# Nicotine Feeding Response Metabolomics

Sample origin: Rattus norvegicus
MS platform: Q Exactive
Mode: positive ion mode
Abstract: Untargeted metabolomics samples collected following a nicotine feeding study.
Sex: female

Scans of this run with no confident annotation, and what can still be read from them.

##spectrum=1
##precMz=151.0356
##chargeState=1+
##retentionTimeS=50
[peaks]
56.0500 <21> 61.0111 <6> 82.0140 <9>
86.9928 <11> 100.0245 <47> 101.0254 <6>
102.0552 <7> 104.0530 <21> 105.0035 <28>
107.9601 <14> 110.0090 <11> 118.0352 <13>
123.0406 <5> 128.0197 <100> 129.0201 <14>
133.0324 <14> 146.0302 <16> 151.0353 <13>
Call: Reads as magnesium adduct ion (MgC5H7N2O2+). A better scan would help confirm this. Estimated probability 0.77.

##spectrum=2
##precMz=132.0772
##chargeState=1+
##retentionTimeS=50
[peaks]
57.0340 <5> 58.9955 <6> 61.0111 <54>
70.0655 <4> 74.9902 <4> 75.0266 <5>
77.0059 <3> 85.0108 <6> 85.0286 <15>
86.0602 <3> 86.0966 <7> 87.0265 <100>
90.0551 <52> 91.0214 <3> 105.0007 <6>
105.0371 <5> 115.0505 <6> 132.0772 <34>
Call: Ion formula C4H10N3O2+; adduct and structure open. Some main peaks are unassigned, so the spectrum may be mixed.

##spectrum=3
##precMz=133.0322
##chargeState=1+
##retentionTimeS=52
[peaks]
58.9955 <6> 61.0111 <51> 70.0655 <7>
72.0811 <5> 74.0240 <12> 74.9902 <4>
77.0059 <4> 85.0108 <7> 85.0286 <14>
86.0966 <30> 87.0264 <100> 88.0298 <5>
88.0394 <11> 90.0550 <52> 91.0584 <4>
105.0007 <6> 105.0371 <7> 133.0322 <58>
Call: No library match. No confident formula. Neutral losses: CH2O2 to 87.0264, CH4S to 85.0286. Small ions: 85.0286 C4H5O2+.

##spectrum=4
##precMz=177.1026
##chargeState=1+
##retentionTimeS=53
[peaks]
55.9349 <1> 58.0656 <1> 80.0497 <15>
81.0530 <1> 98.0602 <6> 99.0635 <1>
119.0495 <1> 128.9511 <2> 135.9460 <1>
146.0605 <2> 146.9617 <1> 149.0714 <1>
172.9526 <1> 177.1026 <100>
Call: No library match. Candidate ion formulas, none certain: C10H13N2O+ 0.86. The first would be C10H12N2O as [M+H]+. Assuming C10H13N2O+: main product ions: 146.0605 C9H8NO+, 119.0495 C8H7O+, 98.0602 C5H8NO+, 80.0497 C5H6N+. Neutral losses: CH5N to 146.0605.

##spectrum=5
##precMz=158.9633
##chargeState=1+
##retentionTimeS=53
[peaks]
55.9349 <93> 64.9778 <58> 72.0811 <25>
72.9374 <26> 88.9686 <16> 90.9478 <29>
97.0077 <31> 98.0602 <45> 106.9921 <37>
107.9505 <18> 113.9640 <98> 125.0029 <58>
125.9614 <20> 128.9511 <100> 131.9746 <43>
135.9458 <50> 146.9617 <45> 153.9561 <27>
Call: Reads as inorganic or metal-containing ion. Estimated probability 0.80.

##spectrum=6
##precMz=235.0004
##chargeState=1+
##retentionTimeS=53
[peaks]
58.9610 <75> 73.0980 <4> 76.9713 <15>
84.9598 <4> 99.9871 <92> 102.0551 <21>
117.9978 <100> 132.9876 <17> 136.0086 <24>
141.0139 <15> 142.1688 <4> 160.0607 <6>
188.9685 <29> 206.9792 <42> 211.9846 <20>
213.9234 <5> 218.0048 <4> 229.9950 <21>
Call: Reads as inorganic or metal-containing ion. Estimated probability 0.80.

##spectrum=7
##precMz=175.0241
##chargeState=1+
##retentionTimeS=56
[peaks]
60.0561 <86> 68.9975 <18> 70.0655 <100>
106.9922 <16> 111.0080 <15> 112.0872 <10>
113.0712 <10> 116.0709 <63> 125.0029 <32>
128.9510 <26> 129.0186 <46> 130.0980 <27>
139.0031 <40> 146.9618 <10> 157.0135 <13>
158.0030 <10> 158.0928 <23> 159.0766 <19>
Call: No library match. No confident formula. Neutral losses: H2O to 157.0135, 2 H2O to 139.0031, CH2O2 to 129.0186, CH2O2 + H2O to 111.0080. Small ions: 157.0135 C6H5O5+, 129.0186 C5H5O4+, 111.0080 C5H3O3+.

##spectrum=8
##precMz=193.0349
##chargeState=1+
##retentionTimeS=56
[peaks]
58.0656 <6> 68.9975 <7>[C3HO2+] 87.0078 <3>
107.9601 <23> 108.9613 <3> 109.9589 <6>
111.0079 <7>[C5H3O3+ (CH6O4 lost)] 115.0029 <4> 128.0195 <5>
129.0186 <100>[C5H5O4+ (CH2O2 + H2O lost)] 130.0218 <6> 133.0652 <2>
135.0444 <15> 139.0030 <39> 146.0276 <3>
147.0293 <5>[C5H7O5+ (CH2O2 lost)] 151.9499 <4> 157.0133 <37>[C6H5O5+ (2 H2O lost)]
Call: [M+H]+ of C6H8O7, probably Citric acid, O=C(O)CC(O)(CC(=O)O)C(=O)O. Likely class: Carboxylic acids and derivatives. Estimated probability 0.85.
Chance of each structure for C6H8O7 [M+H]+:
  Citric acid, O=C(O)CC(O)(CC(=O)O)C(=O)O 85%
  not listed 15%

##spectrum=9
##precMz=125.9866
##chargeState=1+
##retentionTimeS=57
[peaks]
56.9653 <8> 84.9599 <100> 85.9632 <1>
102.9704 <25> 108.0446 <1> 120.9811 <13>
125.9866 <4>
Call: Reads as calcium adduct ion (CaC3H4NO2+). Estimated probability 0.65.

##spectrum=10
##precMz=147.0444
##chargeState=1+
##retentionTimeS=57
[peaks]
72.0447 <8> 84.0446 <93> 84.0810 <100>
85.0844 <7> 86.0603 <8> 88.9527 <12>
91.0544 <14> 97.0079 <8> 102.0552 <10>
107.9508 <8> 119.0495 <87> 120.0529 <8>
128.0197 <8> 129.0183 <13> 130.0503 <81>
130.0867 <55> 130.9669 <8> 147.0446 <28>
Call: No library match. No confident formula. Neutral losses: CO to 119.0495. Small ions: 91.0544 C7H7+, 86.0603 C4H8NO+, 84.0810 C5H10N+, 84.0446 C4H6NO+, 72.0447 C3H6NO+.

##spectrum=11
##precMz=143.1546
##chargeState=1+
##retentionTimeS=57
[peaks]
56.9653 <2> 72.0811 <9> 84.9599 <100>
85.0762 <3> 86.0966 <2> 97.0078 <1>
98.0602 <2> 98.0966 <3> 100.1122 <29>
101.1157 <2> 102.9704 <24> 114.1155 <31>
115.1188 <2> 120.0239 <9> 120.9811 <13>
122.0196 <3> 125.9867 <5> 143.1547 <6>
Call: Likely formula C8H18N2 ([M+H]+, ion C8H19N2+). Some main peaks are unassigned, so the spectrum may be mixed.

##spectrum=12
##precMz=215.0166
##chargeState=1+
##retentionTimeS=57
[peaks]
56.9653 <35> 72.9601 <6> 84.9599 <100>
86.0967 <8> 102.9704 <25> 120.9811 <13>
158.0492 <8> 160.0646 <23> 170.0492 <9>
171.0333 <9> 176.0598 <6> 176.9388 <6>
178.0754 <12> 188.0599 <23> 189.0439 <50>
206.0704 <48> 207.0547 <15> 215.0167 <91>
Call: Tentative composition C6H8NaO7+. A better scan would help confirm this. Some main peaks are unassigned, so the spectrum may be mixed.

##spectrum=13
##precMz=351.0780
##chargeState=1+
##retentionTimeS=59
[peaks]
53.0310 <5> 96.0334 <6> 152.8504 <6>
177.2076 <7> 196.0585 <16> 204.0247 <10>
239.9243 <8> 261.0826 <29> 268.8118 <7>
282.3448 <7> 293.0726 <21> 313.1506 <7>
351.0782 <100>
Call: Tentative composition C17H16N2NaO3S+.

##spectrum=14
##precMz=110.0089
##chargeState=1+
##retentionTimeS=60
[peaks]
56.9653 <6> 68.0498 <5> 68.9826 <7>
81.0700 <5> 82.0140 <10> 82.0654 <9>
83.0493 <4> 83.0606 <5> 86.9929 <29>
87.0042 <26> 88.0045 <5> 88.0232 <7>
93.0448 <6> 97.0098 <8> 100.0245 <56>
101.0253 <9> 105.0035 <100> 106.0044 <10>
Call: Reads as magnesium adduct ion (MgC3H4NO2+). Estimated probability 0.88.

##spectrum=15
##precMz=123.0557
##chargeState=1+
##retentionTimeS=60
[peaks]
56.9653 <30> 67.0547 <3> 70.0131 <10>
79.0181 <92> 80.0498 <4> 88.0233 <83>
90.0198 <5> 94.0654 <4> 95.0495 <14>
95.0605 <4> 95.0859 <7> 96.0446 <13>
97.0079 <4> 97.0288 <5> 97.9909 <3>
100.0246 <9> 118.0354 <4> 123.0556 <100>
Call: Likely formula C6H6N2O ([M+H]+, ion C6H7N2O+).

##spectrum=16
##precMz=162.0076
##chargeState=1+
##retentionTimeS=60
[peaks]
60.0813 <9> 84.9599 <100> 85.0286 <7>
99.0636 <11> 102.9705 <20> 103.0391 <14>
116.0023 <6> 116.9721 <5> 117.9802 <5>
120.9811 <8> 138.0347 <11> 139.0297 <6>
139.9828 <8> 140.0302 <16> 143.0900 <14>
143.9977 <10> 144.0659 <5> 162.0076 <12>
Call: Reads as metal adduct ion. Estimated probability 0.60.

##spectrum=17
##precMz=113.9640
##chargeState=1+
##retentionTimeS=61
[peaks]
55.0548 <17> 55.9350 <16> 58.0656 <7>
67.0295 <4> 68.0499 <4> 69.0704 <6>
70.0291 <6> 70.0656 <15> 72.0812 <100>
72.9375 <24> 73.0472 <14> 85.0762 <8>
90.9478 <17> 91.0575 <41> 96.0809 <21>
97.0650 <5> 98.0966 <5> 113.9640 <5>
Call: Reads as iron adduct ion (FeC2H4NO+). A better scan would help confirm this. Estimated probability 0.95.

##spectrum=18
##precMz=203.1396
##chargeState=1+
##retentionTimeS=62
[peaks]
56.0501 <16>[C3H6N+] 60.0813 <18>[C3H10N+] 84.9599 <11>
85.0286 <100>[C4H5O2+] 86.0966 <95>[C5H12N+] 87.1000 <7>
102.0552 <41>[C4H8NO2+] 109.0651 <10>[C7H9O+ (C2H10N2O2 lost)] 116.0709 <41>[C5H10NO2+ (C4H9NO lost)]
126.0554 <7>[C6H8NO2+ (C3H11NO lost)] 128.9511 <7> 135.9460 <9>
145.0500 <21> 158.1185 <8>[C8H16NO2+ (CH3NO lost)] 162.0076 <12>
163.9406 <14> 169.0867 <7> 203.1395 <8>[C9H19N2O3+ (precursor)]
Call: Tentative composition C9H19N2O3+. Likely class: Carboxylic acids and derivatives. Estimated probability 0.73.

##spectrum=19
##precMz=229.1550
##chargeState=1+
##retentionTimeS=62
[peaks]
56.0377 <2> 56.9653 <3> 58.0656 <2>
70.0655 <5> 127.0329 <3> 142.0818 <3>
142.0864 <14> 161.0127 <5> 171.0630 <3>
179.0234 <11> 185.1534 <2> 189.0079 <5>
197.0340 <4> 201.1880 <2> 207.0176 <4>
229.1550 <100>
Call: Tentative composition C11H21N2O3+. A better scan would help confirm this.

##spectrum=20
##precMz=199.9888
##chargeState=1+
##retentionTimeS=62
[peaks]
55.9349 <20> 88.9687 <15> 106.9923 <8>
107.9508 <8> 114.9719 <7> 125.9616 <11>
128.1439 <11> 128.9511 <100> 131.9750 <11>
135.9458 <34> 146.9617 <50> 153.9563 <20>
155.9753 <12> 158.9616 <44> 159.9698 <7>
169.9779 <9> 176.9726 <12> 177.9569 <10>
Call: Reads as inorganic or metal-containing ion. Estimated probability 0.80.

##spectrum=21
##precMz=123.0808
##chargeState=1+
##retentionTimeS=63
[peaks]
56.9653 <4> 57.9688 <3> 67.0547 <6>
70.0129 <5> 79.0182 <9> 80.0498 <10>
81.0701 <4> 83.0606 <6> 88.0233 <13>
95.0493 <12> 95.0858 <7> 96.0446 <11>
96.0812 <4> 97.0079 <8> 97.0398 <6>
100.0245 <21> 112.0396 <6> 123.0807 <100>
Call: Ion formula C8H11O+; adduct and structure open. Possibly formed in the source.

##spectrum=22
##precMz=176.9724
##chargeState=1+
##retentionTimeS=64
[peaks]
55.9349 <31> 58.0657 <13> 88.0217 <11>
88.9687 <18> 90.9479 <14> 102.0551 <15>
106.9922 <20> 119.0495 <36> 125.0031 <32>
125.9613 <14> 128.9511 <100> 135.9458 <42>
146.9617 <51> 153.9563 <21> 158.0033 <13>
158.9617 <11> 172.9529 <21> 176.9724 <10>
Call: Reads as inorganic or metal-containing ion. Estimated probability 0.80.

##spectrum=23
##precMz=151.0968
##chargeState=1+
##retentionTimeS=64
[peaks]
82.0140 <2> 86.9928 <2> 89.0598 <100>[C4H9O2+ (C2H6O2 lost)]
90.0631 <5> 100.0245 <13> 101.0253 <2>
105.0035 <7> 107.0704 <3> 107.9601 <3>
110.0088 <3> 118.0351 <4> 128.0196 <27>
129.0202 <4> 130.0172 <2> 130.0867 <2>
133.0863 <2> 146.0302 <4> 151.0968 <3>[C6H15O4+ (precursor)]
Call: [M+H]+ of C6H14O4, probably Triethylene glycol, OCCOCCOCCO. Likely class: Organooxygen compounds. Estimated probability 0.79.
Chance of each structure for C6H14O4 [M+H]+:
  Triethylene glycol, OCCOCCOCCO 79%
  not listed 21%

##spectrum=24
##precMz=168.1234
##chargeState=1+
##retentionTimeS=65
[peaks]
81.0702 <3> 84.9599 <8> 89.0598 <100>[C4H9O2+ (C2H9NO2 lost)]
90.0632 <6> 100.1123 <4> 105.9632 <4>
107.0705 <5>[C4H11O3+ (C2H7NO lost)] 107.9600 <2> 109.0651 <7>
123.0807 <3> 124.1125 <2> 125.1077 <4>
128.0196 <7> 130.0866 <2> 133.0863 <9>[C6H13O3+ (H2O + NH3 lost)]
146.0302 <5> 151.0968 <47>[C6H15O4+ (NH3 lost)] 152.1001 <5>
Call: [M+NH4]+ of C6H14O4, probably Triethylene glycol, OCCOCCOCCO. Likely class: Organooxygen compounds. Estimated probability 0.80.
Chance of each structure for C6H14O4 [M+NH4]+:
  Triethylene glycol, OCCOCCOCCO 80%
  not listed 20%

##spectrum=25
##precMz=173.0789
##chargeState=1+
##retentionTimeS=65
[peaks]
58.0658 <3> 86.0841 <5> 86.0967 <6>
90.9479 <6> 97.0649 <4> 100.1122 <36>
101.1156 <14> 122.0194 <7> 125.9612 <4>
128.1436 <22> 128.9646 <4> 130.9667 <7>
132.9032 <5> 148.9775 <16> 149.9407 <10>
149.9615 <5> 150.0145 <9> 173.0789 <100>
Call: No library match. No confident formula.
